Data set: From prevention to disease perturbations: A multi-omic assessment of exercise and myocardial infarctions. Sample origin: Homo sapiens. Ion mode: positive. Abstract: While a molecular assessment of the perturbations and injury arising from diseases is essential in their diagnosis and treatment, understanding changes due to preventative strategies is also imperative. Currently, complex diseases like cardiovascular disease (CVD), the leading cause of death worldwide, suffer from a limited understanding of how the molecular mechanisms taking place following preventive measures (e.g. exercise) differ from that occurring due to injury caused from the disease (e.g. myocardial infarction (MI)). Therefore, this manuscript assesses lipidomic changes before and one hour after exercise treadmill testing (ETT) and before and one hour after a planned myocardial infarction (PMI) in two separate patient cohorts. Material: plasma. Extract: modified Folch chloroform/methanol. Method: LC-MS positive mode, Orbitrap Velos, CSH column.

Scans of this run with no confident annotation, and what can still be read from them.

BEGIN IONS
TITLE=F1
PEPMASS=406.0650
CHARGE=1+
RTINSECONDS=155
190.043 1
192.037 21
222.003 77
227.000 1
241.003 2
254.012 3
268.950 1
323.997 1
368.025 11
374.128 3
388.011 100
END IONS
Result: Ion formula C16H15F2N3NaO4S+; adduct and structure open. A better scan would help confirm this.

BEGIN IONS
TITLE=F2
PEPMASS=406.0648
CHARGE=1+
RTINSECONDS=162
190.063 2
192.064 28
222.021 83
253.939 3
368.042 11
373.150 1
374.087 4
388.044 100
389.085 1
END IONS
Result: Ion formula C16H15F2N3NaO4S+; adduct and structure open. Likely class: Benzimidazoles. A better scan would help confirm this. (p = 0.97)

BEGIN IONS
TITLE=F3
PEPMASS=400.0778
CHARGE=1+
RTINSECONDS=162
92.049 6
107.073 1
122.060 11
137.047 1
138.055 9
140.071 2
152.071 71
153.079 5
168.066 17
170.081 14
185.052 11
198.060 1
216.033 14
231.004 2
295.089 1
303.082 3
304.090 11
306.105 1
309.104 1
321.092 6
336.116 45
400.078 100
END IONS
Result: [M+H]+ of C16H15F2N3O5S, probably COc1ccnc(CS(=O)(=O)c2nc3ccc(OC(F)F)cc3[nH]2)c1OC. Likely class: Benzimidazoles. (p = 0.80).
Chance of each structure for C16H15F2N3O5S [M+H]+: COc1ccnc(CS(=O)(=O)c2nc3ccc(OC(F)F)cc3[nH]2)c1OC, p=0.80 | none of these, p=0.20
Assigned peaks: 400.078 precursor | 336.116 C16H16F2N3O3+ | 304.090 C15H12F2N3O2+ | 185.052 C8H7F2N2O+ from *c1nc2ccc(OC(F)F)cc2[nH]1 | 122.060 C7H8NO+ | 92.049 C6H6N+

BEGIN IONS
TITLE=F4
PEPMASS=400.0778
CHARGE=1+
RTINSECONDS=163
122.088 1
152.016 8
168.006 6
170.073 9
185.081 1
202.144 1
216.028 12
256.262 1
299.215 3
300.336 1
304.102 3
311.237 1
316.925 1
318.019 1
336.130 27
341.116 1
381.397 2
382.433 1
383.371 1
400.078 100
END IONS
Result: Ion formula C16H16F2N3O5S+; adduct and structure open. A better scan would help confirm this. (p = 0.97).
Assigned peaks: 400.078 precursor | 168.006 C7H4O5+•

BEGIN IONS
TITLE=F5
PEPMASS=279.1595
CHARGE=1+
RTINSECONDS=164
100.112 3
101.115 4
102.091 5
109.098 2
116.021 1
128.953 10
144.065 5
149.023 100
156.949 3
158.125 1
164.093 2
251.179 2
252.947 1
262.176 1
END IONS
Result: Ion formula probably C16H23O4+. A better scan would help confirm this. (p = 0.76).
Chance of each structure for C16H22O4 [M+H]+: Dibutyl phthalate, CCCCOC(=O)c1ccccc1C(=O)OCCCC, p=0.20 | Octyl hydrogen phthalate, CCCCCCCCOC(=O)c1ccccc1C(=O)O, p=0.03 | Diisobutyl phthalate, CC(C)COC(=O)c1ccccc1C(=O)OCC(C)C, p=0.03 | none of these, p=0.74
Assigned peaks: 149.023 C8H5O3+

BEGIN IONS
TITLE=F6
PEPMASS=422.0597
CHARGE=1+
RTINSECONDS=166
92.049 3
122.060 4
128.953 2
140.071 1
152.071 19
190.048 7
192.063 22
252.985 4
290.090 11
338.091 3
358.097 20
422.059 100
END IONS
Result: Ion formula probably C16H15F2N3NaO5S+. Another ion of the same compound would help confirm this. (p = 0.61).
Assigned peaks: 422.059 precursor | 358.097 C16H15F2N3NaO3+ | 290.090 C15H13N3NaO2+ | 152.071 C8H10NO2+ | 122.060 C7H8NO+ | 92.049 C6H6N+

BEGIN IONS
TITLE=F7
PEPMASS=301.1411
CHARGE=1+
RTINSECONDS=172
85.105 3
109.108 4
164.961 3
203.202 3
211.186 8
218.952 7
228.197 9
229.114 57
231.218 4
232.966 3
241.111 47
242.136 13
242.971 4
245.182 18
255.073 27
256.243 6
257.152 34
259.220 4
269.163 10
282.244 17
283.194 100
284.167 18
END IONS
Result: Ion formula C16H22NaO4+; adduct and structure open. Another ion of the same compound would help confirm this.

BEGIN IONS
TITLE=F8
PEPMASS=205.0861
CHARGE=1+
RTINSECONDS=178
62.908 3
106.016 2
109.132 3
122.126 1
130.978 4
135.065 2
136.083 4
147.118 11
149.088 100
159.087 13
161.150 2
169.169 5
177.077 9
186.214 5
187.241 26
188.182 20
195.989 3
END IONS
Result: Ion formula probably C12H13O3+. A better scan would help confirm this. Much of the strong signal is not assigned to this ion.

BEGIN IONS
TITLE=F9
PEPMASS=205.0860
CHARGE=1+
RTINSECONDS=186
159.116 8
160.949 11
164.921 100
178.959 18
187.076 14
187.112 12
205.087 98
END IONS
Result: Reads as inorganic or metal-containing ion. (p = 0.80)

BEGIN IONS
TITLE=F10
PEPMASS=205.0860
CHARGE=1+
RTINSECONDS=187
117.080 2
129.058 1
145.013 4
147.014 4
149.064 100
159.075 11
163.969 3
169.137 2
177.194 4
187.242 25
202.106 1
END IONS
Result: Ion formula probably C12H13O3+. A better scan would help confirm this. Much of the strong signal is not assigned to this ion.

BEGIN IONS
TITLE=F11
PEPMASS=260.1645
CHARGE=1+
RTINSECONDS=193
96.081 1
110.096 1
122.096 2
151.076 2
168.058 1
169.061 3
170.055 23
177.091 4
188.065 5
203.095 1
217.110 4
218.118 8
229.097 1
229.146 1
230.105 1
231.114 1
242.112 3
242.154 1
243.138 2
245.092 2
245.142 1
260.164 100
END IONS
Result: Ion formula C16H22NO2+; adduct and structure open. A better scan would help confirm this.

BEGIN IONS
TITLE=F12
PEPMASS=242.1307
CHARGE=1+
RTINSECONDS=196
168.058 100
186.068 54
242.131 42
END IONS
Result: [M+H]+ of C13H20ClNO, probably threo-Dihydrobupropion, CC(NC(C)(C)C)C(O)c1cccc(Cl)c1. Likely class: Benzene and substituted derivatives. (p = 0.74).
Chance of each structure for C13H20ClNO [M+H]+: threo-Dihydrobupropion, CC(NC(C)(C)C)C(O)c1cccc(Cl)c1, p=0.74 | 2-[tert-butyl(methyl)amino]-1-(2-chlorophenyl)ethanol, CN(CC(O)c1ccccc1Cl)C(C)(C)C (in silico), p=0.03 | none of these, p=0.23
Assigned peaks: 242.131 precursor | 186.068 C9H13ClNO+ from *NC(C)C(O)c1cccc(Cl)c1 | 168.058 C9H11ClN+

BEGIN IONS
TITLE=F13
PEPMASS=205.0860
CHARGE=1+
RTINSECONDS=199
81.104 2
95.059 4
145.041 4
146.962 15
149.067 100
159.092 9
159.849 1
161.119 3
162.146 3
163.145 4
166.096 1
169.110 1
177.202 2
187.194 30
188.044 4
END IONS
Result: Ion formula probably C12H13O3+. A better scan would help confirm this. Much of the strong signal is not assigned to this ion.

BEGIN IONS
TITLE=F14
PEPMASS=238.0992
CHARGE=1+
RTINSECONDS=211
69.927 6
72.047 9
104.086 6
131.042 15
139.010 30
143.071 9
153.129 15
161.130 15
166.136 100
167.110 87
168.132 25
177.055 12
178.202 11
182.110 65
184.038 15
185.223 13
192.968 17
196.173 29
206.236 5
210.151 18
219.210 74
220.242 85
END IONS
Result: Ion formula probably C13H17ClNO+. Another ion of the same compound would help confirm this. Much of the strong signal is not assigned to this ion.

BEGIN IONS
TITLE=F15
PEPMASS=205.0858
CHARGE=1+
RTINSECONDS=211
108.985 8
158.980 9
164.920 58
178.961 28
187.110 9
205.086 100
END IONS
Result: Ion formula probably C12H13O3+. A better scan would help confirm this.

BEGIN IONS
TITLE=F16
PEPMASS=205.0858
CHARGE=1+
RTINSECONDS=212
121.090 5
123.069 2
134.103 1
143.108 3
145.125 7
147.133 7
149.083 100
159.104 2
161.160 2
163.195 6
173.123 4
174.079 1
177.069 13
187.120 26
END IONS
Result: Ion formula probably C12H13O3+. A better scan would help confirm this. Much of the strong signal is not assigned to this ion.

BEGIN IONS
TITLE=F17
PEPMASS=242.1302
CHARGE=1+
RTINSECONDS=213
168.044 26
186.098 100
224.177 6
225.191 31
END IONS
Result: Ion formula C13H21ClNO+; adduct and structure open. A better scan would help confirm this. Much of the strong signal is not assigned to this ion.

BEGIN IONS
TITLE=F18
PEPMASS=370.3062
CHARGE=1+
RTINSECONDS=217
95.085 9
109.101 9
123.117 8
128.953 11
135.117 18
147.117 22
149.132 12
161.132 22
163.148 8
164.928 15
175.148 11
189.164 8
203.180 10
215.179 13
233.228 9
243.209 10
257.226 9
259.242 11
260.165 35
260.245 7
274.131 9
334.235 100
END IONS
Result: Low-mass fragments fit 163.148 C12H19+, 161.132 C12H17+, 149.132 C11H17+, 147.117 C11H15+, 135.117 C10H15+, 123.117 C9H15+, 109.101 C8H13+, 95.085 C7H11+. No formula scored well. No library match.

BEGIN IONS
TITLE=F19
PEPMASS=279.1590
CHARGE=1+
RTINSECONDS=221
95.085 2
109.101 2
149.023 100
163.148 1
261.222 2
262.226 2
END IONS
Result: Ion C16H23O4+, likely [M+H]+ of C16H22O4; structure open. Likely class: Benzene and substituted derivatives. (p = 0.99).
Chance of each structure for C16H22O4 [M+H]+: Dibutyl phthalate, CCCCOC(=O)c1ccccc1C(=O)OCCCC, p=0.30 | Diisobutyl phthalate, CC(C)COC(=O)c1ccccc1C(=O)OCC(C)C, p=0.07 | MEHP, CCCCC(CC)COC(=O)c1ccccc1C(=O)O, p=0.05 | none of these, p=0.58
Assigned peaks: 149.023 C8H5O3+

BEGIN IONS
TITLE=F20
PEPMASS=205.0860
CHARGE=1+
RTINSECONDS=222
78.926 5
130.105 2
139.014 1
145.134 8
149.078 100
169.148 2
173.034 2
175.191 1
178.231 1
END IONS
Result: Ion formula probably C12H13O3+. A better scan would help confirm this. Much of the strong signal is not assigned to this ion.

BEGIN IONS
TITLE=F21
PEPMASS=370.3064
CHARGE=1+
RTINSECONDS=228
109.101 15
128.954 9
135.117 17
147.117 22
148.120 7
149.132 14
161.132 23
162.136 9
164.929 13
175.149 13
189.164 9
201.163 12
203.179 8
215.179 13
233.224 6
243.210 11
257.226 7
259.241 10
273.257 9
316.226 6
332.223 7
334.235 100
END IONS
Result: Low-mass fragments fit 161.132 C12H17+, 149.132 C11H17+, 147.117 C11H15+, 135.117 C10H15+, 109.101 C8H13+. No formula scored well. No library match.

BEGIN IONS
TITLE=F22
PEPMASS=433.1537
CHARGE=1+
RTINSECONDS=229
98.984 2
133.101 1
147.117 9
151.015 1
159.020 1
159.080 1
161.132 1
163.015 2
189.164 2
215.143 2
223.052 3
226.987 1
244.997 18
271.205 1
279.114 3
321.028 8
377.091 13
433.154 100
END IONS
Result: Precursor loses C4H8 to 377.091. Low-mass fragments fit 147.117 C11H15+. No formula scored well. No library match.
